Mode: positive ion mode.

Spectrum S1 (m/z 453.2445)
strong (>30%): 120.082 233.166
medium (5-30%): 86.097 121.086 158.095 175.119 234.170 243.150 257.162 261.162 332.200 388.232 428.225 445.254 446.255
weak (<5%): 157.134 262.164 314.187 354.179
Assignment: Low-mass fragments fit 120.082 C8H10N+, 86.097 C5H12N+. No confident formula. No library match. Eluted at 2.8 min.

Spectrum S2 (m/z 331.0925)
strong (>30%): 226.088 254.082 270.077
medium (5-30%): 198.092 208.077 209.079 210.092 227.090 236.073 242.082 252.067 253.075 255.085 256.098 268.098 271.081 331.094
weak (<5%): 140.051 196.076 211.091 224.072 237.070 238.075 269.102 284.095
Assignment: [M+H]+ of C16H14N2O6, probably COC(=O)c1c(C)nc(C)c(C(=O)O)c1-c1ccccc1[N+](=O)[O-]. Eluted at 3.0 min.
Candidates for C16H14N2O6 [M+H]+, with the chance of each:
COC(=O)c1c(C)nc(C)c(C(=O)O)c1-c1ccccc1[N+](=O)[O-] (0.72)
something else (0.28)
Assigned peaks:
331.094 C16H15N2O6+ precursor
270.077 C15H12NO4+ (CH3NO2 lost)
256.098 C15H14NO3+ (CHNO3 lost)
254.082 C15H12NO3+ (CH3NO3 lost)
253.075 C12H13O6+ (C4H2N2 lost)
252.067 C15H10NO3+ (CH5NO3 lost)
242.082 C14H12NO3+ (C2H3NO3 lost)
237.070 C14H9N2O2+ (C2H6O4 lost)
236.073 C15H10NO2+ (CH5NO4 lost)
226.088 C14H12NO2+
224.072 C14H10NO2+
210.092 C14H12NO+
208.077 C14H10NO+
198.092 C13H12NO+

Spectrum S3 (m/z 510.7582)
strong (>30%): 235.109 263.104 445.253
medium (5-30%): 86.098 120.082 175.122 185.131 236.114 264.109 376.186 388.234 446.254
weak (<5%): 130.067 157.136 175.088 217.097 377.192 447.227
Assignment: Low-mass fragments fit 120.082 C8H10N+, 86.098 C5H12N+. No confident formula. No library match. Eluted at 3.1 min.

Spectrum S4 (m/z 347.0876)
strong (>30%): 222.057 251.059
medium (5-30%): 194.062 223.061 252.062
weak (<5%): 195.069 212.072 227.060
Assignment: Tentatively COC(=O)c1c(C)nc(CO)c(C(=O)O)c1-c1ccccc1[N+](=O)[O-] or a related isomer (C16H14N2O7, [M+H]+). Likely class: Benzene and substituted derivatives. Eluted at 3.3 min.
Candidates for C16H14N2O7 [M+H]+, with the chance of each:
COC(=O)c1c(C)nc(CO)c(C(=O)O)c1-c1ccccc1[N+](=O)[O-] (0.35)
COC(=O)c1c(C)nc(CO)c(C(=O)O)c1-c1cccc([N+](=O)[O-])c1 (in silico) (0.04)
something else (0.61)
Assigned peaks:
251.059 C12H11O6+ (C4H4N2O lost)
222.057 C14H8NO2+
195.069 C10H11O4+
194.062 C13H8NO+

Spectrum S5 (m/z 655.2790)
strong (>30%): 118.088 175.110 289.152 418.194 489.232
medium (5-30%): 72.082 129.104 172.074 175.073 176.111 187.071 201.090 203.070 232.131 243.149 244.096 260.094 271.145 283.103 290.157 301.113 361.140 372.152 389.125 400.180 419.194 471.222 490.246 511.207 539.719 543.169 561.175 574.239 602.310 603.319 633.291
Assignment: Low-mass fragments fit 118.088 C5H12NO2+, 72.082 C4H10N+. No confident formula. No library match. Eluted at 3.5 min.

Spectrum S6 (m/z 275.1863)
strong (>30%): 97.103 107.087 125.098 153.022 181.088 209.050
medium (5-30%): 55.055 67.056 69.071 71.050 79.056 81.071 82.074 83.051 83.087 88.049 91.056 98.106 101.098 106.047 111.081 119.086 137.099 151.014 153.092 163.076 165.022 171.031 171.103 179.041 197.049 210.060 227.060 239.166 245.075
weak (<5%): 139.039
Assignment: Low-mass fragments fit 107.087 C8H11+, 101.098 C6H13O+, 97.103 C7H13+, 91.056 C7H7+, 83.087 C6H11+, 83.051 C5H7O+, 81.071 C6H9+, 79.056 C6H7+, 69.071 C5H9+, 67.056 C5H7+, 55.055 C4H7+. Tentative formulas, best first: C14H27O5+ 0.29. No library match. Eluted at 4.7 min.

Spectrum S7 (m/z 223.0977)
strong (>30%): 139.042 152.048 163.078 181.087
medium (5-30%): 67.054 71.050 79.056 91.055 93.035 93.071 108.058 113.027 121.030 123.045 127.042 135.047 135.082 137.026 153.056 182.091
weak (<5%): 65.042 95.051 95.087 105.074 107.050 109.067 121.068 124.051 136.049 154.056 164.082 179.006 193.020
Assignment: Composition C12H15O4+; not identified further. Eluted at 4.7 min.
Candidates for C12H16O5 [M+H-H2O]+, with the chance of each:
CMPF, CCCc1oc(CCC(=O)O)c(C(=O)O)c1C (0.30)
something else (0.70)
Assigned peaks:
181.087 C10H13O3+ (C2H2O lost)
163.078 C10H11O2+ (C2H4O2 lost)
153.056 C8H9O3+ (C4H6O lost)
139.042 C7H7O3+ (C5H8O lost)
135.082 C9H11O+ (C3H4O3 lost)
135.047 C8H7O2+ (C4H8O2 lost)
127.042 C6H7O3+ (C6H8O lost)
123.045 C7H7O2+
121.030 C7H5O2+
95.087 C7H11+
93.071 C7H9+
93.035 C6H5O+
91.055 C7H7+
79.056 C6H7+
71.050 C4H7O+
67.054 C5H7+

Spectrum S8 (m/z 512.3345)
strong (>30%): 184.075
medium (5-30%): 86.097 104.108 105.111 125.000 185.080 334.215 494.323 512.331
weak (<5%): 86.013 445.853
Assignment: Tentatively the lipid LPC 16:0;O (C24H50NO8P, [M+H]+). This scan alone may not settle the call. Eluted at 5.0 min.
Assigned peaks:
334.215 C16H33NO4P+
125.000 C2H6O4P+
104.108 C5H14NO+
86.097 C5H12N+

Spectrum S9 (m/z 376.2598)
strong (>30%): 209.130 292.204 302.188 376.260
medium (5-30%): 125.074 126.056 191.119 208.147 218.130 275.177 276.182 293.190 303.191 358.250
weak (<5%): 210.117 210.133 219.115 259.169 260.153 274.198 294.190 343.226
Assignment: [M+H]+ of C21H33N3O3, probably CC(C)(C)C(=O)Nc1cc(NC(=O)C(C)(C)C)cc(NC(=O)C(C)(C)C)c1. Eluted at 5.6 min.
Candidates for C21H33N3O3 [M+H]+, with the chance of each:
CC(C)(C)C(=O)Nc1cc(NC(=O)C(C)(C)C)cc(NC(=O)C(C)(C)C)c1 (0.71)
something else (0.29)
Assigned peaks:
376.260 C21H34N3O3+ precursor
358.250 C21H32N3O2+ (H2O lost)
302.188 C17H24N3O2+ (C4H10O lost)
293.190 C16H25N2O3+ (C5H9N lost)
292.204 C16H26N3O2+ (C5H8O lost)
275.177 C16H23N2O2+
219.115 C12H15N2O2+
218.130 C12H16N3O+
209.130 C11H17N2O2+
208.147 C11H18N3O+
191.119 C11H15N2O+
126.056 C6H8NO2+

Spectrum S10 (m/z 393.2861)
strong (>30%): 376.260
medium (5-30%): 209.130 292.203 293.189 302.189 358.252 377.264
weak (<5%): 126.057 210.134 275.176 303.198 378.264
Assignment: [M+NH4]+ of C21H33N3O3; best candidate, uncertain: CC(C)(C)C(=O)Nc1cc(NC(=O)C(C)(C)C)cc(NC(=O)C(C)(C)C)c1. Eluted at 5.6 min.
Candidates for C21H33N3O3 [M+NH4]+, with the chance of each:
CC(C)(C)C(=O)Nc1cc(NC(=O)C(C)(C)C)cc(NC(=O)C(C)(C)C)c1 (0.66)
N-[3,5-bis(2-methylbutanoylamino)phenyl]-2-methylbutanamide, CCC(C)C(=O)Nc1cc(NC(=O)C(C)CC)cc(NC(=O)C(C)CC)c1 (0.05)
something else (0.29)
Assigned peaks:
376.260 C21H34N3O3+ (NH3 lost)
358.252 C21H32N3O2+ (H2O + NH3 lost)
303.198 C19H27O3+ (C2H10N4 lost)
293.189 C16H25N2O3+
292.203 C16H26N3O2+
275.176 C16H23N2O2+
209.130 C11H17N2O2+

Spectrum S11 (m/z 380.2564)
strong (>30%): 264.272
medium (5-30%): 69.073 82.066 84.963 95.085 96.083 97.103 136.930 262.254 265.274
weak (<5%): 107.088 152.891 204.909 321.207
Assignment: Probably SPBP 18:1;O2, C18H38NO5P, as [M+H]+. Some main peaks are unassigned, so the spectrum may be mixed. Eluted at 5.8 min.

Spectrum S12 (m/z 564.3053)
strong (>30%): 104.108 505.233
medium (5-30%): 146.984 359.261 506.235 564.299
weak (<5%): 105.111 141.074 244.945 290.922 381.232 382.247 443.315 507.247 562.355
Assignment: Probably LPC 20:5, C28H48NO7P, as [M+Na]+. Eluted at 6.0 min.
Assigned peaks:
505.233 C25H39NaO7P+ (C3H9N lost)
146.984 C2H5NaO4P+
104.108 C5H14NO+

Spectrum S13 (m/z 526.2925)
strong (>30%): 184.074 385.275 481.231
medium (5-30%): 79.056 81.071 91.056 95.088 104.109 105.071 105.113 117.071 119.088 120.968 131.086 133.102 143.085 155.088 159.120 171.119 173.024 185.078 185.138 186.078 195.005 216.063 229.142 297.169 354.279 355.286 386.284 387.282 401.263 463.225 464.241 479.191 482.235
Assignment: Tentative composition C27H45NO7P+. This scan alone may not settle the call. Eluted at 6.2 min.

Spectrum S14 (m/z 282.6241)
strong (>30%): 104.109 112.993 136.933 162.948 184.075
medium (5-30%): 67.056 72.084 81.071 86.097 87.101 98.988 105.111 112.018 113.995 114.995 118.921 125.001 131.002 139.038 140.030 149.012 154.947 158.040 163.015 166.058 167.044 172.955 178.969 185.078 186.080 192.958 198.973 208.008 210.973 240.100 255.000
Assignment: Low-mass fragments fit 81.071 C6H9+. No confident formula. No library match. Eluted at 6.3 min.

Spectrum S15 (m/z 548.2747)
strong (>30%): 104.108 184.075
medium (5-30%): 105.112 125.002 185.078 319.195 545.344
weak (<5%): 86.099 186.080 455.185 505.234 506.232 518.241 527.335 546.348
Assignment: Tentative composition C27H44NNaO7P+. This ion alone may not settle the call. Eluted at 6.3 min.
Assigned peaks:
505.234 C25H39NaO7P+ (C2H5N lost)
319.195 C19H27O4+
104.108 C5H14NO+

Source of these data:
Species: Homo sapiens
Instrument: maXis
Preparation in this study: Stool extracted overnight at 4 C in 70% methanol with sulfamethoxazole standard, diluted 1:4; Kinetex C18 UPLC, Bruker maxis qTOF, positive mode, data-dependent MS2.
Material: blood serum
Clinical group: inflammatory bowel disease
Project: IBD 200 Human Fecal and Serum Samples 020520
Tags: human, fecal, IBD
